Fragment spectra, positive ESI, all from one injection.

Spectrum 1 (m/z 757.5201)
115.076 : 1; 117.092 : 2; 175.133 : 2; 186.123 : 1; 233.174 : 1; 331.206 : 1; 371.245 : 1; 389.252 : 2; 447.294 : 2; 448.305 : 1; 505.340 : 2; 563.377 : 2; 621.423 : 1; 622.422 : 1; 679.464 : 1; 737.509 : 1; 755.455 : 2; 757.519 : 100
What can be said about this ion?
Tentative composition C42H75N2NaO6P+. Another ion of the same compound would help confirm this. Observed at 562 s.
Peaks:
  757.519: precursor
  175.133: C9H19O3+
  117.092: C6H13O2+
  115.076: C6H11O2+

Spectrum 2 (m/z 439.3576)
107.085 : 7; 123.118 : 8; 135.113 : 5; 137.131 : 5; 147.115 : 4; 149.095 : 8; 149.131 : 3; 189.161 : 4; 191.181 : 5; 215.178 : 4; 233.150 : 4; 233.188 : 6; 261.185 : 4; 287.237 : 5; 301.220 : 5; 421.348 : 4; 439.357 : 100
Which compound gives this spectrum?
Likely formula C30H46O2 ([M+H]+, ion C30H47O2+). Observed at 546 s.
Candidates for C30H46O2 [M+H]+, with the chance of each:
  Olean-12-ene-3,11-dione, CC1(C)CCC2(C)CCC3(C)C(=CC(=O)C4C5(C)CCC(=O)C(C)(C)C5CCC43C)C2C1: 23%
  CC1CCC2(C)CCC3(C)C(=CC(=O)C4C5(C)CCC(=O)C(C)(C)C5CCC43C)C2C1C: 11%
  CC1(CO)CCC2(C)CCC3(C)C(=CC(=O)C4C5(C)CC=CC(C)(C)C5CCC43C)C2C1: 6%
  other: 60%
Peaks:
  439.357: precursor
  421.348: C30H45O+
  301.220: C20H29O2+
  287.237: C20H31O+
  261.185: C17H25O2+
  233.188: C16H25O+
  215.178: C16H23+
  191.181: C14H23+
  149.131: C11H17+
  149.095: C10H13O+
  137.131: C10H17+
  123.118: C9H15+
  107.085: C8H11+

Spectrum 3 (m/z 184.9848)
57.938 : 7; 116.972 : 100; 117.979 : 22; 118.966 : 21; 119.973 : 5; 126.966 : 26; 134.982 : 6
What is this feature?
Likely inorganic or metal-containing ion. Observed at 695 s.

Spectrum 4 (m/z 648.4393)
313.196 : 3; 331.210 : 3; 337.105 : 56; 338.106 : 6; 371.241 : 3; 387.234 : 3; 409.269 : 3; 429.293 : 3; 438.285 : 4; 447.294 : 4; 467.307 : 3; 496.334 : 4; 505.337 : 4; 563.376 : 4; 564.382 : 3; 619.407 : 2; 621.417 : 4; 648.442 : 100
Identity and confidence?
Ranked ion formulas (unconfirmed): C37H63NO6P+, score 0.10. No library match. Observed at 648 s.

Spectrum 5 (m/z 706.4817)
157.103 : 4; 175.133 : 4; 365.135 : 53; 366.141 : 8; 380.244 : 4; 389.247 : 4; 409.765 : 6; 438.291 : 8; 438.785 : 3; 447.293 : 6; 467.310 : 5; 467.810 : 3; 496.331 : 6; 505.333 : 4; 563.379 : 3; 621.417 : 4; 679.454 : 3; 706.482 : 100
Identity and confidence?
Ranked ion formulas (unconfirmed): C40H69NO7P+, score 0.21. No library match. Observed at 698 s.

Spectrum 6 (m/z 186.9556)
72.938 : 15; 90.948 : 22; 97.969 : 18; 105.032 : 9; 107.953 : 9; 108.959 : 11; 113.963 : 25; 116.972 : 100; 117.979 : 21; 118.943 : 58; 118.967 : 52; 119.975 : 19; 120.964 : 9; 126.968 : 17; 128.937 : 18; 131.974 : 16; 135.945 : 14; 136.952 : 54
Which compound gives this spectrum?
Likely inorganic or metal-containing ion. Observed at 744 s.

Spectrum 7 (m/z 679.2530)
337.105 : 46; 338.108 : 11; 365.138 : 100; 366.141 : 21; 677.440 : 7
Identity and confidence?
Ranked ion formulas (unconfirmed): C40H39O10+, score 0.12. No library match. Observed at 521 s.

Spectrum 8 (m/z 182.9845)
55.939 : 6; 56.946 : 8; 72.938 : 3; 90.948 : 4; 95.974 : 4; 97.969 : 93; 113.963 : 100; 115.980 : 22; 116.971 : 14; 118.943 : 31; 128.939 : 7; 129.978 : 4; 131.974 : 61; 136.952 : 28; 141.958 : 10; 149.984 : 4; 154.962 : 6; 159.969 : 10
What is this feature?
Likely inorganic or metal-containing ion. Observed at 745 s.

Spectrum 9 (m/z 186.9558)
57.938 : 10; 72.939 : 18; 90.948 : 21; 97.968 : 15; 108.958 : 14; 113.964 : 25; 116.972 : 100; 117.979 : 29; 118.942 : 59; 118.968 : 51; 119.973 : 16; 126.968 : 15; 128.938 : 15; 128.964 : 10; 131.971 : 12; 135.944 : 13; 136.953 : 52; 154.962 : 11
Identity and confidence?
Likely inorganic or metal-containing ion. Observed at 750 s.

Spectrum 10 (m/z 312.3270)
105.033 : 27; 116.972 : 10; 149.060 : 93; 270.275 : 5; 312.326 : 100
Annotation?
Ion formula C20H42NO+; adduct and structure open. This scan alone may not settle the call. Observed at 535 s.

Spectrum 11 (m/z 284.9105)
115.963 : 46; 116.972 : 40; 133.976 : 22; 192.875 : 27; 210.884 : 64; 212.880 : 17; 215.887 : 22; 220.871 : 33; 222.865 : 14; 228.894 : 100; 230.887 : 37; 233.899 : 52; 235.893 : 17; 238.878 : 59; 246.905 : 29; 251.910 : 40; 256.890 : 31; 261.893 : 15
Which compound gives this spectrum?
Likely inorganic or metal-containing ion. Observed at 688 s.

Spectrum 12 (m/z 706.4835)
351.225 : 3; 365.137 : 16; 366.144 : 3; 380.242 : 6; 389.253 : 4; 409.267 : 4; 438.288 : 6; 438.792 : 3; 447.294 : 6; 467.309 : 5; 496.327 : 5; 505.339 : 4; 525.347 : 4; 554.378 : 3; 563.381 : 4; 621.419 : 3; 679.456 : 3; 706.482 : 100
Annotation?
Ranked ion formulas (unconfirmed): C40H69NO7P+, score 0.17. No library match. Observed at 702 s.

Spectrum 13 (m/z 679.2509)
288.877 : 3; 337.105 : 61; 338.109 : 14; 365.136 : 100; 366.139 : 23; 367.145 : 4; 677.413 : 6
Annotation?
Ranked ion formulas (unconfirmed): C40H39O10+, score 0.10; C38H40NaO10+, score 0.10. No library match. Observed at 617 s.

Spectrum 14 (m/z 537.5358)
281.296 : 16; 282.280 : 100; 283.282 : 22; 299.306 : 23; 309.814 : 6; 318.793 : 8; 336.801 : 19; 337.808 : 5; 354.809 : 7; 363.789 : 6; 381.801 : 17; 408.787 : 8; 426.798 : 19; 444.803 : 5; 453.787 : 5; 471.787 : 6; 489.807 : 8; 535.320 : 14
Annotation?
Tentatively N-[2-(hexadecanoylamino)ethyl]hexadecanamide, CCCCCCCCCCCCCCCC(=O)NCCNC(=O)CCCCCCCCCCCCCCC or a related isomer (C34H68N2O2, [M+H]+). Observed at 676 s.
Candidates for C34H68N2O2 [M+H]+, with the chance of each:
  N-[2-(hexadecanoylamino)ethyl]hexadecanamide, CCCCCCCCCCCCCCCC(=O)NCCNC(=O)CCCCCCCCCCCCCCC: 65%
  other: 35%
Peaks:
  299.306: C18H39N2O+
  282.280: C18H36NO+
  281.296: C18H37N2+

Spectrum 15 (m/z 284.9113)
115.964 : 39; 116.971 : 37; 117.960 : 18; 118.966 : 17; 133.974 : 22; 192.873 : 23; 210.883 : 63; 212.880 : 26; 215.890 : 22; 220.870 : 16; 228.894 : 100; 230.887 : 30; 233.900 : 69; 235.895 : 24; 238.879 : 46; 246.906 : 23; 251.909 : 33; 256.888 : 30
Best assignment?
Likely inorganic or metal-containing ion. Observed at 624 s.

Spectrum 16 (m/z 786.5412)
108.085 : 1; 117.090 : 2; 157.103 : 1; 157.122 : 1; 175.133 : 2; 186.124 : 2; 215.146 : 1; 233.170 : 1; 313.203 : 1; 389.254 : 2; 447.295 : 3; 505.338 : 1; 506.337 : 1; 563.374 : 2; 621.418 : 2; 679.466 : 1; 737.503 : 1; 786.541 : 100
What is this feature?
Tentative composition C44H78NNaO7P+. Another ion of the same compound would help confirm this. Observed at 573 s.
Peaks:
  786.541: precursor
  215.146: C15H19O+
  186.124: C11H17NNa+
  175.133: C9H19O3+
  157.122: C9H17O2+
  157.103: C12H13+
  117.090: C6H13O2+

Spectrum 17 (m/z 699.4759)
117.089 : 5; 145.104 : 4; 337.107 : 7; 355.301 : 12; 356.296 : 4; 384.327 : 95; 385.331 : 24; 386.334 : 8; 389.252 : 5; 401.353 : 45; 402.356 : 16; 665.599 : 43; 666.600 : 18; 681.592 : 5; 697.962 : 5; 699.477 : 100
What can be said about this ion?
Tentatively the lipid PC 30:4 (C38H68NO8P, [M+H]+). What was isolated is the M+1 isotope of that ion. Observed at 548 s.

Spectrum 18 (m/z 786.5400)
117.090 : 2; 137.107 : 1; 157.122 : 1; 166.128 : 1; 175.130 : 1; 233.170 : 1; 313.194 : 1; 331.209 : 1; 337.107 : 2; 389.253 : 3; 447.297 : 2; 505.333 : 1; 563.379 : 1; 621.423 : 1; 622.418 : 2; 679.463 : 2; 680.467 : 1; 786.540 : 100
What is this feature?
Tentative composition C44H78NNaO7P+. Another ion of the same compound would help confirm this. Observed at 572 s.

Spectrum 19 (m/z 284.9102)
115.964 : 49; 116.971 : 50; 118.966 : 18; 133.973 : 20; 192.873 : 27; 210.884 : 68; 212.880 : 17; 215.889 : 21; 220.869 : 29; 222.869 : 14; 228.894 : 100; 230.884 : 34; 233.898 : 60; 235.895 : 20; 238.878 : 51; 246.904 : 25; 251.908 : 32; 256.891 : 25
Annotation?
Likely inorganic or metal-containing ion. Observed at 720 s.

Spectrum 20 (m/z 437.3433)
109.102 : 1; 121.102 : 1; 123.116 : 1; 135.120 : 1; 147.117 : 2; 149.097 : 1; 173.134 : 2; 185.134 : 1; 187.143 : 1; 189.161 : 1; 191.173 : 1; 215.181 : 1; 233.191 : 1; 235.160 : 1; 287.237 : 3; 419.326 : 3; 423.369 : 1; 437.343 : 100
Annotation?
Tentative composition C30H45O2+. Observed at 532 s.
Peaks:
  437.343: precursor
  287.237: C20H31O+
  233.191: C16H25O+
  215.181: C16H23+
  185.134: C14H17+
  173.134: C13H17+
  149.097: C10H13O+
  147.117: C11H15+
  123.116: C9H15+
  121.102: C9H13+
  109.102: C8H13+

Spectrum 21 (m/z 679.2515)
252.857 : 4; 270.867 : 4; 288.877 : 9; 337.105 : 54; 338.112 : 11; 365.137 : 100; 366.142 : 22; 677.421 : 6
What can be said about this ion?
No confident formula. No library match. Observed at 664 s.

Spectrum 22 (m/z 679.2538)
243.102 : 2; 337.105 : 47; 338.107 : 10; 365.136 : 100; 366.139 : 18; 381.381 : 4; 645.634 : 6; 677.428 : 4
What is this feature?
Ranked ion formulas (unconfirmed): C40H39O10+, score 0.17. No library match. Observed at 554 s.

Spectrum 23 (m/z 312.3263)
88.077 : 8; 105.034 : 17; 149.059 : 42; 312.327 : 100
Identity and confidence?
Ion formula C20H42NO+; adduct and structure open. This scan alone may not settle the call. Observed at 531 s.

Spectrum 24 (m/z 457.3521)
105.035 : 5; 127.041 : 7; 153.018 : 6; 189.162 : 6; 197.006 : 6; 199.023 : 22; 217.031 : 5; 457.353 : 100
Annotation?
Tentative composition C24H50NaO6+. Another ion of the same compound would help confirm this. Observed at 495 s.

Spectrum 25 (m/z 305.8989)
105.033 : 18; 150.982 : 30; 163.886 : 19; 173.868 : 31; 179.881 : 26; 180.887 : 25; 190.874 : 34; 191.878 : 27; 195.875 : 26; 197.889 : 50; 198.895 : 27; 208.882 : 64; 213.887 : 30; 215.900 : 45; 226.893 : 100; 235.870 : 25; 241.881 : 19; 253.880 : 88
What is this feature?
Likely inorganic or metal-containing ion. Observed at 742 s.

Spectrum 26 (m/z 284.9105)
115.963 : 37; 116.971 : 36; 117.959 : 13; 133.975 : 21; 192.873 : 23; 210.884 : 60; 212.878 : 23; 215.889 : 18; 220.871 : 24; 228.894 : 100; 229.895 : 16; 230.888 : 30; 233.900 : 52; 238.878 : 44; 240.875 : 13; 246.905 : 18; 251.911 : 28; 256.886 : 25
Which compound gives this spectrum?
Likely inorganic or metal-containing ion. Observed at 655 s.

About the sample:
Species: Homo sapiens
MS platform: maXis
Preparation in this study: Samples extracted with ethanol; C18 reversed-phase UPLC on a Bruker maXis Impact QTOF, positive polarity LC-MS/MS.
Clinical group: healthy late preterm infant
Material: skin swab
Method: C18 RP-UPLC maXis Impact positive mode
Tags: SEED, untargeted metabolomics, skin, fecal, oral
